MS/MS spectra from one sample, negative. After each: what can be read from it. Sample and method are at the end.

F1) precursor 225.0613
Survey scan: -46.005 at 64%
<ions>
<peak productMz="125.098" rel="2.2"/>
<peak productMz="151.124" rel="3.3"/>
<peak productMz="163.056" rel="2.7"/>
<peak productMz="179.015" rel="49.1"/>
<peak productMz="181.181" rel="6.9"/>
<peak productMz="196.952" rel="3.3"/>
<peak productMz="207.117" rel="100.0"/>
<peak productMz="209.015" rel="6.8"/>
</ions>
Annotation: Ion formula probably C7H13O8-. A better scan would help confirm this. Much of the strong signal is not assigned to this ion. Observed at 68.4 min. CE 35.

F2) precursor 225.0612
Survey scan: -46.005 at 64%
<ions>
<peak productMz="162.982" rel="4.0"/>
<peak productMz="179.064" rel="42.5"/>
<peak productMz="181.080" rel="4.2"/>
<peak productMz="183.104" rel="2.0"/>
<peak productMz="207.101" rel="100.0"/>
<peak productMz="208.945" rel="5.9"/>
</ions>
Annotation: The ion is C7H13O8-. A better scan would help confirm this. Much of the strong signal is not assigned to this ion. Observed at 68.5 min. CE 35.

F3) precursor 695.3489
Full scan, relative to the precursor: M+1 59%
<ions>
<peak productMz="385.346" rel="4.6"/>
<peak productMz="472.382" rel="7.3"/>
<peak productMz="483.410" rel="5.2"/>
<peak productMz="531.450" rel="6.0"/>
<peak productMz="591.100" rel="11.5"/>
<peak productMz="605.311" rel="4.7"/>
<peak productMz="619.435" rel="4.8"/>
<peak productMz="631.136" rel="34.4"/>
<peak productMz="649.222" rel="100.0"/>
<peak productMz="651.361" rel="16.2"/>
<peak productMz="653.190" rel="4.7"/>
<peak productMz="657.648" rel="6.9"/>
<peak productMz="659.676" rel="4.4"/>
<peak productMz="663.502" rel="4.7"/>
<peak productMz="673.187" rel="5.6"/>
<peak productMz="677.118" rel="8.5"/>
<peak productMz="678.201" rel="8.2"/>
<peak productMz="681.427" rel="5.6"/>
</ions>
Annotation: Ion formula probably C32H55O16-. A better scan would help confirm this. Much of the strong signal is not assigned to this ion. Observed at 68.5 min. CE 35.

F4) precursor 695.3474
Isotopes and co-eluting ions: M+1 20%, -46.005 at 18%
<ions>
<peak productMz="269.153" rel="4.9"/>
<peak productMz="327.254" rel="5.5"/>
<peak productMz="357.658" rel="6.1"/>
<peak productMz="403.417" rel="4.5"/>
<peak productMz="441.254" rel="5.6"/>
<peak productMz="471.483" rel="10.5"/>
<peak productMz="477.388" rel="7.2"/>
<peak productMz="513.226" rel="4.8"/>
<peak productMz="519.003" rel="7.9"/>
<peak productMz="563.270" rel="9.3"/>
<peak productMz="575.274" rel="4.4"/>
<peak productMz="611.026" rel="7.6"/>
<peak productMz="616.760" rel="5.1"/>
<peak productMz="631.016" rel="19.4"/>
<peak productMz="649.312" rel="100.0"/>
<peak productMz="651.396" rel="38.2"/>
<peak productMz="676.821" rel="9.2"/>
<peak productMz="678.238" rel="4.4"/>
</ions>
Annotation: Ion formula probably C32H55O16-. A better scan would help confirm this. Observed at 68.5 min. CE 35.

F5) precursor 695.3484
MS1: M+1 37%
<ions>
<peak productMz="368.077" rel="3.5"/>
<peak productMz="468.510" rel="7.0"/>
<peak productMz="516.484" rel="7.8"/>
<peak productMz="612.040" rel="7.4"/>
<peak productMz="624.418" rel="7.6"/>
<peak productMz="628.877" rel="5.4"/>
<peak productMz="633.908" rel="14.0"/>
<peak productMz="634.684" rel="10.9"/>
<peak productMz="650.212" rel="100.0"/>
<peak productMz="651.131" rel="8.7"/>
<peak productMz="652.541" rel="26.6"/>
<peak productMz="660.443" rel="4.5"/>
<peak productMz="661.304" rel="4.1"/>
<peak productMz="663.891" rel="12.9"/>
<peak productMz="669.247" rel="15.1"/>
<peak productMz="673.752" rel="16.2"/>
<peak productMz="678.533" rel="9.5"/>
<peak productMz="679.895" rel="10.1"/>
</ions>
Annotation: Ion formula probably C32H55O16-. A better scan would help confirm this. Much of the strong signal is not assigned to this ion. Observed at 68.6 min. CE 35.

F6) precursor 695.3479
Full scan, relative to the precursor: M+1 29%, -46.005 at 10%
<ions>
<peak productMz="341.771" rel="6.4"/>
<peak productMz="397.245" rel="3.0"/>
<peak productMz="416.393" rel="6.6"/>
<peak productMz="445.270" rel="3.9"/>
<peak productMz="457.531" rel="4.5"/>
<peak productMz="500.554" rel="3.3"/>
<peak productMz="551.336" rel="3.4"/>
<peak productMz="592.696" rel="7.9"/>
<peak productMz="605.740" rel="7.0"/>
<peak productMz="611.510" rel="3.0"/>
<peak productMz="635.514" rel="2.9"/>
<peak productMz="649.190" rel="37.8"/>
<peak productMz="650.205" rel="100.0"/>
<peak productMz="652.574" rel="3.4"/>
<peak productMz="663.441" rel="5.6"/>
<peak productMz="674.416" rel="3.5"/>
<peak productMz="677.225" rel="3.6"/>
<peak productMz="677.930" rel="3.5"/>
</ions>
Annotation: Ion formula probably C32H55O16-. A better scan would help confirm this. Much of the strong signal is not assigned to this ion. Observed at 68.6 min. CE 35.

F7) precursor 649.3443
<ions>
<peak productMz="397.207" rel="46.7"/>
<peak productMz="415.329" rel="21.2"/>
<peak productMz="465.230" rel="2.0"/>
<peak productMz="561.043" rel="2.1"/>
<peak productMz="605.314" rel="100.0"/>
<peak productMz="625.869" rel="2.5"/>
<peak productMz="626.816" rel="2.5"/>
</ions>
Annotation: Ion formula probably C31H53O14-. This ion alone may not settle the call. The spectrum may be mixed. Observed at 68.6 min. CE 35.

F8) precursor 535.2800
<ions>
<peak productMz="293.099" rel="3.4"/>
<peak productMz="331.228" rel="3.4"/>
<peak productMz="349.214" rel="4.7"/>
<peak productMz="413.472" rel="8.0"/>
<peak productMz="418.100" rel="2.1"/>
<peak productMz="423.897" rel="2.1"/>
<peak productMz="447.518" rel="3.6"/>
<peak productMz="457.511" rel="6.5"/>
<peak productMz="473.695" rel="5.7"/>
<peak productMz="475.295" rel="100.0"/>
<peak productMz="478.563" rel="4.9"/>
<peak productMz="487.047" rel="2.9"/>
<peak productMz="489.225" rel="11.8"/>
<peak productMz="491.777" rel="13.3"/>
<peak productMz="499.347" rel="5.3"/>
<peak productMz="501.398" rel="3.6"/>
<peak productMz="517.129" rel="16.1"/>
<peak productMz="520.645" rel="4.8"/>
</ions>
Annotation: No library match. Formula candidates: C24H44N2O9P- (score 0.10, explains 37%). Observed at 68.6 min. CE 35.

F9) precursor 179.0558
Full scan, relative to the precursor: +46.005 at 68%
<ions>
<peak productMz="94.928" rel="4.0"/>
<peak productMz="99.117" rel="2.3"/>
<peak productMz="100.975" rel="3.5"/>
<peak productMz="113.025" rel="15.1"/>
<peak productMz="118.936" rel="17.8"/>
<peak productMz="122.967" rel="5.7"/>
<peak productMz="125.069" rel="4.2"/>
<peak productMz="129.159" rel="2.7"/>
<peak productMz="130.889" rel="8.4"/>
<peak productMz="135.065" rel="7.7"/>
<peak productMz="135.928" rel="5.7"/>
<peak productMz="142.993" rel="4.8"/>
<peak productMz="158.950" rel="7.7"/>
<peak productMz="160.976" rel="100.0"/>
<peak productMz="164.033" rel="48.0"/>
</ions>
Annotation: Ion formula probably C6H11O6-. Much of the strong signal is not assigned to this ion. Observed at 68.6 min. CE 35.

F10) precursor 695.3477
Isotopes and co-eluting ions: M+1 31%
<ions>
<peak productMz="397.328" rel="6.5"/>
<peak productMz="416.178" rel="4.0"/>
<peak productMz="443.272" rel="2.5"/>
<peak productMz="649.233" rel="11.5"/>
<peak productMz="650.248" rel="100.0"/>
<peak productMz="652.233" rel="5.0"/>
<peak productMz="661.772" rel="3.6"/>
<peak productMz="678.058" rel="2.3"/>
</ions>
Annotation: Ion formula probably C32H55O16-. A better scan would help confirm this. Much of the strong signal is not assigned to this ion. Observed at 68.6 min. CE 35.

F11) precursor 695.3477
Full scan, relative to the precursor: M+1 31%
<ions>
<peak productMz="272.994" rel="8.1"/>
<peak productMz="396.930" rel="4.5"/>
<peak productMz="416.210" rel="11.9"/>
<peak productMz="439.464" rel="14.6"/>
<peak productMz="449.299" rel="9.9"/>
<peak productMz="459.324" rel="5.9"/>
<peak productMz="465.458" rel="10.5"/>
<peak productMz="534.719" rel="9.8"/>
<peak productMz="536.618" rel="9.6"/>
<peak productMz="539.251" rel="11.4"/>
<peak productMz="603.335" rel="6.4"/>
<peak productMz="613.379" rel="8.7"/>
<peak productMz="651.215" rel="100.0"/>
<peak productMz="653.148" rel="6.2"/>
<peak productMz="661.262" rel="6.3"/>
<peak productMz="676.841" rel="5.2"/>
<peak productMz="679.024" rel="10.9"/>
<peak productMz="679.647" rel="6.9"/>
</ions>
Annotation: Ion formula probably C32H55O16-. A better scan would help confirm this. Much of the strong signal is not assigned to this ion. Observed at 68.7 min. CE 35.

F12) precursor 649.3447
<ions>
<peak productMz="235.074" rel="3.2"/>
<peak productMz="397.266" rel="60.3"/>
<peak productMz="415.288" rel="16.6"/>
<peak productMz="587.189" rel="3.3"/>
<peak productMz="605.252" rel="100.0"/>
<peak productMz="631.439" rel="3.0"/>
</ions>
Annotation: Ion formula probably C31H53O14-. This ion alone may not settle the call. Much of the strong signal is not assigned to this ion. The spectrum may be mixed. Observed at 68.7 min. CE 35.

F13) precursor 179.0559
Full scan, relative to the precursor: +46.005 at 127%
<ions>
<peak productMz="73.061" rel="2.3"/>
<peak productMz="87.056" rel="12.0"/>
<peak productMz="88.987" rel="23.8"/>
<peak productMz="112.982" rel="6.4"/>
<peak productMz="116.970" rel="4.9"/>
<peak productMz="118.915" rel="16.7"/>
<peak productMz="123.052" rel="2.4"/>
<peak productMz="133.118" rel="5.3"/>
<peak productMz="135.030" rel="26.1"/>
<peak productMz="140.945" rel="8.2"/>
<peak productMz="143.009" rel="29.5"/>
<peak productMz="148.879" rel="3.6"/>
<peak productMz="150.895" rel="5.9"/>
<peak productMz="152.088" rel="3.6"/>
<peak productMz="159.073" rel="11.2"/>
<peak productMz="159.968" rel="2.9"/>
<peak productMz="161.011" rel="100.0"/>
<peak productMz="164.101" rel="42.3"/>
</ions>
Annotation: Ion formula probably C6H11O6-. Much of the strong signal is not assigned to this ion. Observed at 68.7 min. CE 35.

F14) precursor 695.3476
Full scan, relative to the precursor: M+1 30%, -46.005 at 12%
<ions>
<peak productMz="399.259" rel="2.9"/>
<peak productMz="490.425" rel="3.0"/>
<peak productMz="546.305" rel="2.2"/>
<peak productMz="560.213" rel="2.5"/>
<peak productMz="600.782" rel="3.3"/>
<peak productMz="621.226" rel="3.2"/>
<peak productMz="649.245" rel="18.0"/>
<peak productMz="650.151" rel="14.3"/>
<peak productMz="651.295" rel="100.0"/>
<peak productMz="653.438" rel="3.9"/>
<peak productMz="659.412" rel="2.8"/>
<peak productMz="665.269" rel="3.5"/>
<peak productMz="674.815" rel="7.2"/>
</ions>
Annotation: Ion formula probably C32H55O16-. A better scan would help confirm this. Much of the strong signal is not assigned to this ion. Observed at 68.7 min. CE 35.

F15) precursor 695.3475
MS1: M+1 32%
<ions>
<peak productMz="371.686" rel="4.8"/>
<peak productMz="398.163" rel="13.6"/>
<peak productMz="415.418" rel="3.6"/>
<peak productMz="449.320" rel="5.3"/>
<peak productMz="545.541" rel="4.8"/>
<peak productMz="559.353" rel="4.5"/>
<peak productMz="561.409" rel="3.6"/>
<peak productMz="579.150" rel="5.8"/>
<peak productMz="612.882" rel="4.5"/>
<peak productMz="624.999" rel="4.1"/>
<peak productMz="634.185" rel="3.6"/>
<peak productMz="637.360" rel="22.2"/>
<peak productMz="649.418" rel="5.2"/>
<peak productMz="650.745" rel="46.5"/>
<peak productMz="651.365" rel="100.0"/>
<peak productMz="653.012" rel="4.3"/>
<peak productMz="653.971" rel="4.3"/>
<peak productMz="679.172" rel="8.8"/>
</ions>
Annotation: Ion formula probably C32H55O16-. A better scan would help confirm this. Observed at 68.7 min. CE 35.

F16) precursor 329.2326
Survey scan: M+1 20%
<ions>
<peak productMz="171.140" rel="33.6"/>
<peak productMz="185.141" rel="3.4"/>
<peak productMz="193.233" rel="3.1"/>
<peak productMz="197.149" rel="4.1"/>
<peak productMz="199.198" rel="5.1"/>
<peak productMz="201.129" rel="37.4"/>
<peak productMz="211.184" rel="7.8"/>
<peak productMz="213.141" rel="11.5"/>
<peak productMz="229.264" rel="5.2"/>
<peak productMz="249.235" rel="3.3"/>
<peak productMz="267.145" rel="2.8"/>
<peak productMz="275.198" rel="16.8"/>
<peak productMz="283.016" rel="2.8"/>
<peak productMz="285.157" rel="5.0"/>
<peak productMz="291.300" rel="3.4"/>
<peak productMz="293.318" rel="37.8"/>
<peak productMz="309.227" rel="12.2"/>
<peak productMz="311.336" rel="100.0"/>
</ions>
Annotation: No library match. No confident formula. Mass differences fit HF to 309.227. Observed at 68.9 min. CE 35.

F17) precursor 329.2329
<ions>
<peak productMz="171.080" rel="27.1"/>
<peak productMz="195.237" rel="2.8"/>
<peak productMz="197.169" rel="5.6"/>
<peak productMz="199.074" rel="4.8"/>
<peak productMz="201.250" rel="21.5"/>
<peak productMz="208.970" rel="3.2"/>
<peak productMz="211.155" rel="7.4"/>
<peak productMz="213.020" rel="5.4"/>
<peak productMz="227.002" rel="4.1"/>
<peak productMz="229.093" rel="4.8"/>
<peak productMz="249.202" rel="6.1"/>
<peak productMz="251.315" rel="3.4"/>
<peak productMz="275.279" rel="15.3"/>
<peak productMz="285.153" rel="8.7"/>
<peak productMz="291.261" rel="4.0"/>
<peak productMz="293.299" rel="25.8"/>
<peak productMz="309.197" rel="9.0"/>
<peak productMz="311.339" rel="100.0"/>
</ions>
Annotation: Ion formula probably C18H33O5-. Much of the strong signal is not assigned to this ion. Observed at 69.0 min. CE 35.

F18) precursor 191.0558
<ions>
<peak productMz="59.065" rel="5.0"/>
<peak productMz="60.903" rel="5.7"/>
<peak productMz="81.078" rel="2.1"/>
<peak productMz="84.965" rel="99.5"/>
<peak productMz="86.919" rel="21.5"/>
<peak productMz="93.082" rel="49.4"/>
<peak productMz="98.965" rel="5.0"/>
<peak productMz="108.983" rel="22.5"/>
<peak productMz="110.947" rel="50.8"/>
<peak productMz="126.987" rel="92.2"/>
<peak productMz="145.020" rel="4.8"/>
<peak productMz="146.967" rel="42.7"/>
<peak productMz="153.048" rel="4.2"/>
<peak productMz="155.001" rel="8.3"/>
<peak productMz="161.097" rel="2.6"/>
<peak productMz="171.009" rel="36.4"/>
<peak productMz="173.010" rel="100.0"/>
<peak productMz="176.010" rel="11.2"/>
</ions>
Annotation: Ion formula probably C7H11O6-. Much of the strong signal is not assigned to this ion. The spectrum may be mixed. Observed at 69.0 min. CE 35.

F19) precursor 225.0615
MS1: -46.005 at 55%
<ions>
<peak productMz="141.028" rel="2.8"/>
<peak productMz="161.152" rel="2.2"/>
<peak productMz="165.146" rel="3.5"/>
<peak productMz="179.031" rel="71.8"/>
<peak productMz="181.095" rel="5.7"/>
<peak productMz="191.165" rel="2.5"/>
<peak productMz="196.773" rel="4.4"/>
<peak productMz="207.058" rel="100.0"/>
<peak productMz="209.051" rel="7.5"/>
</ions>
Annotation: Ion formula probably C7H13O8-. This ion alone may not settle the call. Much of the strong signal is not assigned to this ion. Observed at 69.0 min. CE 35.

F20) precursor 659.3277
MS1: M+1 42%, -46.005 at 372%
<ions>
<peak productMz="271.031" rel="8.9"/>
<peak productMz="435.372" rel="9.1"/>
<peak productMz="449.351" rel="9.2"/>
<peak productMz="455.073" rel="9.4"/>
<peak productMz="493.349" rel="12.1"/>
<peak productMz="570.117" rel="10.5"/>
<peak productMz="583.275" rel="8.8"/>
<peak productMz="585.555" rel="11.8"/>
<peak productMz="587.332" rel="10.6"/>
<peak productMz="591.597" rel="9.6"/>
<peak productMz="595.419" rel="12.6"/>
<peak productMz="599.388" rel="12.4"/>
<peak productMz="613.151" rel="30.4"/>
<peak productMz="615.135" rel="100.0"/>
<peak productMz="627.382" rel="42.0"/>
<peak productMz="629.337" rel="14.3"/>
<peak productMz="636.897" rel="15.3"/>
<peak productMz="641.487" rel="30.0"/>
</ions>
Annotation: Ion formula probably C32H51O14-. Much of the strong signal is not assigned to this ion. Observed at 69.1 min. CE 35.

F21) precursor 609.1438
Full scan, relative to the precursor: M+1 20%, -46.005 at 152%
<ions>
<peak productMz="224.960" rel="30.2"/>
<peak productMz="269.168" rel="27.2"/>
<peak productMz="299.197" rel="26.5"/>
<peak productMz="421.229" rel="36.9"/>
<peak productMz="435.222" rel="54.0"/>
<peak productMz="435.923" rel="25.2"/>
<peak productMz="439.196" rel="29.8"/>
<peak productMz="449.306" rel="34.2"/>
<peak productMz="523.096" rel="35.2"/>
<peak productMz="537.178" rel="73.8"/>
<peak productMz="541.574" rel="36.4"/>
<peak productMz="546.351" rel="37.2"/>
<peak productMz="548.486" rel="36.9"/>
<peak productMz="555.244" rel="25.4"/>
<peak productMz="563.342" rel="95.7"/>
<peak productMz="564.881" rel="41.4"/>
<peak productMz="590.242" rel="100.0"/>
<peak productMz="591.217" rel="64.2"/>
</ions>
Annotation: Ion formula probably C27H29O16-. A better scan would help confirm this. Much of the strong signal is not assigned to this ion. Observed at 69.1 min. CE 35.

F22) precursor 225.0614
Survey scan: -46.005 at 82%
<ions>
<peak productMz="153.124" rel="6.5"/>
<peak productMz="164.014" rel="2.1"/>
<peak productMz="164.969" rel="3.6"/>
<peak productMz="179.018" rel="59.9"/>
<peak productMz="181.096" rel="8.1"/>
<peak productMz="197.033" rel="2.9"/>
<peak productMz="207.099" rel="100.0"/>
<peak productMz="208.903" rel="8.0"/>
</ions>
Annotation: Ion formula probably C7H13O8-. Much of the strong signal is not assigned to this ion. Observed at 69.1 min. CE 35.

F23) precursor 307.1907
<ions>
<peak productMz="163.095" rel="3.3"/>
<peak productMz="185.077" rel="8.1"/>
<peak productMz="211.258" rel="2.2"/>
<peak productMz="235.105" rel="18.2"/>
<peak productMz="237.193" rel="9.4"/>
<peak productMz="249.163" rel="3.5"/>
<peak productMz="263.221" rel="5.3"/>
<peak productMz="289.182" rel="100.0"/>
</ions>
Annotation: Ion formula probably C18H27O4-. Observed at 69.1 min. CE 35.
Peaks: 289.182 C18H25O3-

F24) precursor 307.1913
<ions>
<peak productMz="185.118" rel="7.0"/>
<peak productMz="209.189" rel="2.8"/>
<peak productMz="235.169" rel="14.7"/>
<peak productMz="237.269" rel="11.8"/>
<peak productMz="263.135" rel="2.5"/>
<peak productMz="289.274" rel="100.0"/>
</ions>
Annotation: Ion formula probably C18H27O4-. Much of the strong signal is not assigned to this ion. Observed at 69.1 min. CE 35.

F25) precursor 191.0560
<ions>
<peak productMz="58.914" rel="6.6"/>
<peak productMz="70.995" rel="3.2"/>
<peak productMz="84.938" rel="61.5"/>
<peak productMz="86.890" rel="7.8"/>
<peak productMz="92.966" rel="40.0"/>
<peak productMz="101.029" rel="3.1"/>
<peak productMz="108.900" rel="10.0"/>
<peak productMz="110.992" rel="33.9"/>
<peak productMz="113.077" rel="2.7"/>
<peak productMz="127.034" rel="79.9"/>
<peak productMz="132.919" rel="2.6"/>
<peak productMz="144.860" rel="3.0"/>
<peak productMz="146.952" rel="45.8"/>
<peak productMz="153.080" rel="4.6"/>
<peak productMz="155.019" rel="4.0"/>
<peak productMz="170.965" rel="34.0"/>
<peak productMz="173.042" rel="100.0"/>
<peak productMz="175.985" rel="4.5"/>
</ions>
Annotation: Ion C7H11O6-, likely [M-H]- of C7H12O6; structure open. Much of the strong signal is not assigned to this ion. Observed at 69.2 min. CE 35.

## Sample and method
Listed for the study as a whole: Petroselinum crispum, blank sample
Instrument: LTQ-FT (Thermo Fisher Scientific)
Sample: tissue: shoot; treatment: cultivation shelf grown, 15N labeled; organism: Petroselinum crispum
Study: LC-MS analysis of parsley
Accession: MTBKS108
